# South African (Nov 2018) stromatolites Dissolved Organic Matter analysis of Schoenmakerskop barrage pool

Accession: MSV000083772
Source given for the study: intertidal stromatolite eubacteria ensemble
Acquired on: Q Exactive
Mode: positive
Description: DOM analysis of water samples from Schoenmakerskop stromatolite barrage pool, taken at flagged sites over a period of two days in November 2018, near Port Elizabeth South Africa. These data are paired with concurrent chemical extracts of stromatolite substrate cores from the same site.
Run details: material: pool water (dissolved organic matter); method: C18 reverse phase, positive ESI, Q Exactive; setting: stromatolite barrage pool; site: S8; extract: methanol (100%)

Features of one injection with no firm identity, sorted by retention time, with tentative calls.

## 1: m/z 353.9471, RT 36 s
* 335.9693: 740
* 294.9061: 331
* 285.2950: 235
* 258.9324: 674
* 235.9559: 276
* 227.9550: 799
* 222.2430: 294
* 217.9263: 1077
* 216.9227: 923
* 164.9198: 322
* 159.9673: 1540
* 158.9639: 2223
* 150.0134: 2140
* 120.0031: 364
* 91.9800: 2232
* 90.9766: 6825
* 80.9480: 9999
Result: Likely inorganic or metal-containing ion. (p = 0.80)

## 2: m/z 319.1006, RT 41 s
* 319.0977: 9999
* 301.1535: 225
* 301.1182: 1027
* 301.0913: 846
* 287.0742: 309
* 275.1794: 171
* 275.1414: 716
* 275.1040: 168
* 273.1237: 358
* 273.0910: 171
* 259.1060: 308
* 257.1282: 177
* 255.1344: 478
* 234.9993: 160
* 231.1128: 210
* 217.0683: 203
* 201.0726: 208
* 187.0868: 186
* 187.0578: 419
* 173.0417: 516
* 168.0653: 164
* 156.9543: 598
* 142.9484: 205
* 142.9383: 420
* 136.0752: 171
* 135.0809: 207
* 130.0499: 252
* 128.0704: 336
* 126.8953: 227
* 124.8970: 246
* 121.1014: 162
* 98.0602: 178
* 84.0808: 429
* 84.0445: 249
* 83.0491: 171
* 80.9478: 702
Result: Precursor loses CH4O to 287.0742, C5H8O4 to 187.0578, C6H10O4 to 173.0417. Low-mass fragments fit 136.0752 C8H10NO+, 135.0809 C9H11O+, 130.0499 C5H8NO3+, 128.0704 C6H10NO2+, 98.0602 C5H8NO+, 84.0808 C5H10N+, 84.0445 C4H6NO+, 83.0491 C5H7O+. Formula: undetermined. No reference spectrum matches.

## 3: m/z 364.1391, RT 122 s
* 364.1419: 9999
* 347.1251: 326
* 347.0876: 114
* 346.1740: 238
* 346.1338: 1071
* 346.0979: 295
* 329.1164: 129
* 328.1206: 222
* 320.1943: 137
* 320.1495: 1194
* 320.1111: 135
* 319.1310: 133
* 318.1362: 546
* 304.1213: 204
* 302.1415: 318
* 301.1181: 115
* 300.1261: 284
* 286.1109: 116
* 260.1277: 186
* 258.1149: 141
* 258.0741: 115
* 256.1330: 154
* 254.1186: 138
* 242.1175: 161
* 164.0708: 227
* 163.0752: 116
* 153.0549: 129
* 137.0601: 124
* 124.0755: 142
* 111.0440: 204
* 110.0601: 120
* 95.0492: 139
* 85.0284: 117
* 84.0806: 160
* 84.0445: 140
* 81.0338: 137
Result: Precursor loses CO2 to 320.1495. Low-mass fragments fit 153.0549 C8H9O3+, 137.0601 C8H9O2+, 124.0755 C7H10NO+, 111.0440 C6H7O2+, 95.0492 C6H7O+, 84.0806 C5H10N+, 84.0445 C4H6NO+, 81.0338 C5H5O+. Formula: undetermined. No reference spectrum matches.

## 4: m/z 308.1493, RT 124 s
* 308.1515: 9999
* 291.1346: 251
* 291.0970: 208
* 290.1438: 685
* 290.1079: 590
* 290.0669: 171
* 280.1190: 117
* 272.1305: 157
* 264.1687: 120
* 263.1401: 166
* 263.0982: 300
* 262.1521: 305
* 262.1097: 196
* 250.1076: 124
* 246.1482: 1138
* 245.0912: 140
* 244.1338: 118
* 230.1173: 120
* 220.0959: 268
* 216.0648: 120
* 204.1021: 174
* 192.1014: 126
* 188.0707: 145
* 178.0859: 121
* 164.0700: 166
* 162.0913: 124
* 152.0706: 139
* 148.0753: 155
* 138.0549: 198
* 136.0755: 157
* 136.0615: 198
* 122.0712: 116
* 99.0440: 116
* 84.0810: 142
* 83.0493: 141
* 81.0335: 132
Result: Precursor loses CH2O2 + H2O to 244.1338, C6H10O4 to 162.0913. Low-mass fragments fit 152.0706 C8H10NO2+, 138.0549 C7H8NO2+, 136.0755 C8H10NO+, 136.0615 C5H6N5+, 99.0440 C5H7O2+, 84.0810 C5H10N+, 83.0493 C5H7O+, 81.0335 C5H5O+. Formula: undetermined. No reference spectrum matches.

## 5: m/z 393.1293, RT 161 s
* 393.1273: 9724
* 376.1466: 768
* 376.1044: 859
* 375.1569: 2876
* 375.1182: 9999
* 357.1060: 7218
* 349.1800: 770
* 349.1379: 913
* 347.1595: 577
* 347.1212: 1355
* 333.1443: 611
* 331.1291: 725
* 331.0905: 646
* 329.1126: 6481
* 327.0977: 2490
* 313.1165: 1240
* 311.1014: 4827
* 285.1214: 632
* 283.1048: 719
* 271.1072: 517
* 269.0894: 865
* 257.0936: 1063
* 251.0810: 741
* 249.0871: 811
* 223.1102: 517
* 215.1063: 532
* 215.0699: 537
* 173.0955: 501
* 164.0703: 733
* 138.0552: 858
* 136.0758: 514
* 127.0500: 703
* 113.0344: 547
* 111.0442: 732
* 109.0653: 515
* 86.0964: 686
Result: Precursor loses H2O to 375.1182, CH2O2 + H2O to 329.1126. Low-mass fragments fit 138.0552 C7H8NO2+, 136.0758 C8H10NO+, 127.0500 C5H7N2O2+, 113.0344 C4H5N2O2+, 111.0442 C6H7O2+, 109.0653 C7H9O+, 86.0964 C5H12N+. Formula: undetermined. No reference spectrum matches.

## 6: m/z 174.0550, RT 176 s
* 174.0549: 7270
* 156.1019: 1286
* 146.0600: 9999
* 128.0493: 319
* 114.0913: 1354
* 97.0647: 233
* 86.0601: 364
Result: Precursor loses CO to 146.0600. Tentatively 2-quinolinecarboxylic acid, O=C(O)c1ccc2ccccc2n1 (C10H7NO2, [M+H]+). (p = 0.69).
Possible structures for C10H7NO2 [M+H]+ (probability): 0.69 2-quinolinecarboxylic acid, O=C(O)c1ccc2ccccc2n1; 0.31 other

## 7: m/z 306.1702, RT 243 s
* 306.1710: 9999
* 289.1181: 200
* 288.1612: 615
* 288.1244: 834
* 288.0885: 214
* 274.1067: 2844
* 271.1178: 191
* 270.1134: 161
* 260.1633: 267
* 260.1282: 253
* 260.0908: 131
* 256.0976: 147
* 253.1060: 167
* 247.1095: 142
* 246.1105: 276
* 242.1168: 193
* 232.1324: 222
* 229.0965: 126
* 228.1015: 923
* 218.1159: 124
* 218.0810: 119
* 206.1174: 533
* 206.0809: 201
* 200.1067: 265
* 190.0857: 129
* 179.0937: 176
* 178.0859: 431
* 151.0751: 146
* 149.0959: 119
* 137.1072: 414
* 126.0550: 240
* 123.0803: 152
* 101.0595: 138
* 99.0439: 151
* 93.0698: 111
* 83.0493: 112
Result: Probably not a sample metabolite as such: calcium adduct ion, CaC11H28N3O4+. (p = 0.54)

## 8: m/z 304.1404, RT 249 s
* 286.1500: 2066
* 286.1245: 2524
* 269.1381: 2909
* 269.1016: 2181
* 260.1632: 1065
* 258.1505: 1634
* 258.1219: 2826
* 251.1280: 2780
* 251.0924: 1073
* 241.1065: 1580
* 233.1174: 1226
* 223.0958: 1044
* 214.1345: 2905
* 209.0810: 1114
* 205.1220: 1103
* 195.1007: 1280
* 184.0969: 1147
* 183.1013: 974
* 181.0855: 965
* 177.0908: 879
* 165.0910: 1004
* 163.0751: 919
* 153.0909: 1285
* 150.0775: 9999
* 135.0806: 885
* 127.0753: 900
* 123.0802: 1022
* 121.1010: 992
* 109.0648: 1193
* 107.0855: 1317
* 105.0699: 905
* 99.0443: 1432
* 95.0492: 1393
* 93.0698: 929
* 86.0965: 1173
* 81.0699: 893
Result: Low-mass fragments fit 150.0775 C6H8N5+, 123.0802 C8H11O+, 109.0648 C7H9O+, 107.0855 C8H11+, 99.0443 C5H7O2+, 95.0492 C6H7O+, 93.0698 C7H9+, 86.0965 C5H12N+. Formula candidates: C14H18N5O3+ (53% of fragment height). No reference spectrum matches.
